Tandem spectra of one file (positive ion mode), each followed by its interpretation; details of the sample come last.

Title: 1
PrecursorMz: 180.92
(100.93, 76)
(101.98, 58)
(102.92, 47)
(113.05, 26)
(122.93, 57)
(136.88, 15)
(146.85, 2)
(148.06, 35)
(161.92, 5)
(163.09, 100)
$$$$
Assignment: Likely inorganic or metal-containing ion. Retention time: 6.2 min.

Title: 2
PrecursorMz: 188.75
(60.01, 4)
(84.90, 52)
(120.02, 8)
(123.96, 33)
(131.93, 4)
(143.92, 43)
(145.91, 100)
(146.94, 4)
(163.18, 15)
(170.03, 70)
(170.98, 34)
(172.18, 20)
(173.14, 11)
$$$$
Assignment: Likely inorganic or metal-containing ion. Retention time: 8.5 min.

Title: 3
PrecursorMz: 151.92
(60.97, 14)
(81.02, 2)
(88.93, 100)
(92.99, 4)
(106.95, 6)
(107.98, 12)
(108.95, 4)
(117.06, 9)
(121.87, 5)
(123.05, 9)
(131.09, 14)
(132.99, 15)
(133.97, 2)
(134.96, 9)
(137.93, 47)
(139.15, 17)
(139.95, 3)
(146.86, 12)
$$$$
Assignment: Likely inorganic or metal-containing ion. Retention time: 23.7 min.

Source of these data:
Species: Mus musculus
MS platform: LTQ FT
Material: abdomen tissue section
Study: mouse embryo tissue section nanoDESI data dependent collection
Repository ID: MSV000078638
